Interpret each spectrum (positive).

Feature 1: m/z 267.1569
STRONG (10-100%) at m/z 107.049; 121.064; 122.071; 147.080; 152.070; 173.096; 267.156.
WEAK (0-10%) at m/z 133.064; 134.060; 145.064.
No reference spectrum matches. No confident formula. Fragments with one fitting formula: 122.071 C6H8N3+, 121.064 C8H9O+. Eluted at 1.5 min.

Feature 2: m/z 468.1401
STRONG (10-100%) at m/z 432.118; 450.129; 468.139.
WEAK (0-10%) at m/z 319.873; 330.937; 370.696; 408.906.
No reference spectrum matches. Tentative formulas, best first: C23H22N3O8+ 0.83. Top candidate: [M+H]+ of C23H21N3O8. Under C23H22N3O8+: fragment formulas: 450.129 C23H20N3O7+, 432.118 C23H18N3O6+. Neutral losses: H2O to 450.129. Eluted at 1.4 min.

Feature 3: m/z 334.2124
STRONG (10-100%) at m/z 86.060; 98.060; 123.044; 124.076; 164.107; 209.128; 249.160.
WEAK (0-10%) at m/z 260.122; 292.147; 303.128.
C18H28N3O3+; most likely C18H27N3O3 as [M+H]+. No structure assigned. Confidence 0.90. Eluted at 1.1 min.
Peaks: m/z 249.160 C14H21N2O2+ (loss of C4H7NO); m/z 209.128 C11H17N2O2+; m/z 164.107 C10H14NO+; m/z 124.076 C7H10NO+; m/z 123.044 C7H7O2+; m/z 98.060 C5H8NO+; m/z 86.060 C4H8NO+
Chance of each structure for C18H27N3O3 [M+H]+: O=C1CCCN1C=CCC(CCN1CCCC1=O)N1CCCC1=O (in silico): 7%; O=C1CCCN1C1CC(N2CCCC2=O)CC(N2CCCC2=O)C1 (in silico): 3%; not listed: 90%

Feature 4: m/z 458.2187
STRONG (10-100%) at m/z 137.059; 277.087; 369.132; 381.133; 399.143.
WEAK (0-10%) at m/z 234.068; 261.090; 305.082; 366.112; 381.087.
C25H32NO7+; most likely C25H32NO7 as [M]+. No structure assigned. Confidence 0.73. Eluted at 1.5 min.
Peaks: m/z 399.143 C22H23O7+ (loss of C3H9N); m/z 381.133 C22H21O6+ (loss of C3H11NO); m/z 369.132 C21H21O6+ (loss of C4H11NO); m/z 137.059 C8H9O2+
Chance of each structure for C25H32NO7 [M]+: COc1cc(C2Oc3c(OC)cc(C=CC(=O)OCC[N+](C)(C)C)cc3C2CO)ccc1O (in silico): 11%; not listed: 89%

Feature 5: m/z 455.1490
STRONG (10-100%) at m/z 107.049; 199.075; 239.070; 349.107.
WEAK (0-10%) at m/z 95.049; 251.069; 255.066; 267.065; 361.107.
Likely epsilon-viniferin, Oc1ccc(C=Cc2cc(O)cc3c2C(c2cc(O)cc(O)c2)C(c2ccc(O)cc2)O3)cc1 or a close isomer (C28H22O6, [M+H]+). Class: 2-arylbenzofuran flavonoids. Confidence 0.85. Eluted at 0.8 min.
Peaks: m/z 361.107 C22H17O5+ (loss of C6H6O); m/z 349.107 C21H17O5+; m/z 255.066 C15H11O4+; m/z 239.070 C15H11O3+; m/z 199.075 C13H11O2+; m/z 107.049 C7H7O+; m/z 95.049 C6H7O+
Chance of each structure for C28H22O6 [M+H]+: epsilon-viniferin, Oc1ccc(C=Cc2cc(O)cc3c2C(c2cc(O)cc(O)c2)C(c2ccc(O)cc2)O3)cc1: 14%; delta-viniferin, Oc1ccc(C2Oc3ccc(C=Cc4cc(O)cc(O)c4)cc3C2c2cc(O)cc(O)c2)cc1: 5%; Oc1ccc(C=Cc2cc(O)cc3c2C(c2ccc(O)cc2)C(c2cc(O)cc(O)c2)O3)cc1: 3%; not listed: 78%

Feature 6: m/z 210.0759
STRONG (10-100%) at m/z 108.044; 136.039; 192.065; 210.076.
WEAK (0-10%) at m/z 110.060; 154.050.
Likely 2-hydroxy-5-(propanoylamino)benzoic acid, CCC(=O)Nc1ccc(O)c(C(=O)O)c1 (C10H11NO4, [M+H]+). Class: Benzene and substituted derivatives. Confidence 0.78. Eluted at 1.0 min.
Peaks: m/z 210.076 C10H12NO4+ precursor; m/z 192.065 C10H10NO3+ (loss of H2O); m/z 154.050 C7H8NO3+ (piece *Nc1ccc(O)c(C(=O)O)c1); m/z 136.039 C7H6NO2+ (loss of C3H6O2); m/z 110.060 C6H8NO+; m/z 108.044 C6H6NO+
Chance of each structure for C10H11NO4 [M+H]+: 2-hydroxy-5-(propanoylamino)benzoic acid, CCC(=O)Nc1ccc(O)c(C(=O)O)c1: 78%; not listed: 22%

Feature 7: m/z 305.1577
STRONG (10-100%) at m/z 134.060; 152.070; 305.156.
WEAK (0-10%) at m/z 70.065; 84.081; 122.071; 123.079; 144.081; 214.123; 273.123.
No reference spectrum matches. Tentative formulas, best first: C10H21N6O5+ 0.10. Fragments with one fitting formula: 152.070 C8H10NO2+, 122.071 C6H8N3+, 84.081 C5H10N+, 70.065 C4H8N+. Eluted at 0.6 min.

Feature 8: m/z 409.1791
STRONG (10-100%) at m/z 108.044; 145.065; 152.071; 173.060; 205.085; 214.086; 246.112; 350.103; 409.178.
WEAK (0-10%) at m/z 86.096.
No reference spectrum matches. Tentative formulas, best first: C20H29N2O5S+ 0.63. Top candidate: [M+H]+ of C20H28N2O5S. Under C20H29N2O5S+: fragment formulas: 246.112 C14H16NO3+, 214.086 C13H12NO2+, 205.085 C12H13O3+, 173.060 C11H9O2+, 152.071 C8H10NO2+, 145.065 C10H9O+, 108.044 C6H6NO+, 86.096 C5H12N+. Eluted at 1.4 min.

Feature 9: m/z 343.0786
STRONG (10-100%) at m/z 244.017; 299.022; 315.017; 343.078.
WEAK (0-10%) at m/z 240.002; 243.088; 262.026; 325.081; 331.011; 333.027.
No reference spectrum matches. No confident formula. Eluted at 1.6 min.

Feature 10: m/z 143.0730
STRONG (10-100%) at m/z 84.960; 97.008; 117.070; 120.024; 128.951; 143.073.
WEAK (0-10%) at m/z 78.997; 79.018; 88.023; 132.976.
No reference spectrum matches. No confident formula. Eluted at 0.7 min.

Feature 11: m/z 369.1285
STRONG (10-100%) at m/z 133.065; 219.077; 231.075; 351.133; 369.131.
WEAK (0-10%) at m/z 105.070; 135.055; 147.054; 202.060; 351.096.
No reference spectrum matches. Tentative formulas, best first: C16H21N2O8+ 0.24. Fragments with one fitting formula: 105.070 C8H9+. Eluted at 1.1 min.

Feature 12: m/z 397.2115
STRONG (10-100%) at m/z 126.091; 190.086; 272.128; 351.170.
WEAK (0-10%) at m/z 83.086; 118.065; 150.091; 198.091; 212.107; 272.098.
Tentative composition C23H29N2O4+. Confidence 0.67. Eluted at 1.7 min.
Peaks: m/z 351.170 C21H23N2O3+ (loss of C2H6O); m/z 272.128 C16H18NO3+; m/z 212.107 C14H14NO+; m/z 190.086 C11H12NO2+; m/z 150.091 C9H12NO+; m/z 126.091 C7H12NO+; m/z 118.065 C8H8N+; m/z 83.086 C6H11+

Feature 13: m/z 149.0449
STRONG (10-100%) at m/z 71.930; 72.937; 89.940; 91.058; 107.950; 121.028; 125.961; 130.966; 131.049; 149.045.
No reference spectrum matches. No confident formula. Eluted at 1.5 min.

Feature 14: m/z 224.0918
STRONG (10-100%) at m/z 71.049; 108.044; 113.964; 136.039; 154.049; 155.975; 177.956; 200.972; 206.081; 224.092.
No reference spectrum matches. Tentative formulas, best first: C11H14NO4+ 0.93. Top candidate: [M+H]+ of C11H13NO4. Under C11H14NO4+: main product ions: 206.081 C11H12NO3+, 154.049 C7H8NO3+, 136.039 C7H6NO2+, 108.044 C6H6NO+, 71.049 C4H7O+. Neutral losses: H2O to 206.081. Eluted at 1.6 min.

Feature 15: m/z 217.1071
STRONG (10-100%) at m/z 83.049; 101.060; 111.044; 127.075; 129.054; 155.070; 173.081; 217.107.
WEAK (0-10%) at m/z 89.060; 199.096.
[M+H]+ of C10H16O5; a weak lead is Lactone G (AA-DEG), O=C1CCCCC(=O)OCCOCCO1 or something close to it. Confidence 0.62. Eluted at 1.3 min.
Peaks: m/z 217.107 C10H17O5+ precursor; m/z 199.096 C10H15O4+ (loss of H2O); m/z 173.081 C8H13O4+ (loss of C2H4O); m/z 155.070 C8H11O3+ (loss of C2H6O2); m/z 129.054 C6H9O3+ (loss of C4H8O2); m/z 127.075 C7H11O2+ (loss of C3H6O3); m/z 111.044 C6H7O2+; m/z 101.060 C5H9O2+; m/z 89.060 C4H9O2+; m/z 83.049 C5H7O+
Chance of each structure for C10H16O5 [M+H]+: Lactone G (AA-DEG), O=C1CCCCC(=O)OCCOCCO1: 37%; not listed: 63%

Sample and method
The study covers: Homo sapiens, Solanum lycopersicum
Acquired on: Q Exactive
Sample metadata: group: mixture percent fecal 1_fecal 2_tomato_serum: 75_0_0_25; material: mixture of extracts; extract: 70/30 methanol/water, SPE; method: C18-RTshift chromatography, positive mode, Q Exactive
Study: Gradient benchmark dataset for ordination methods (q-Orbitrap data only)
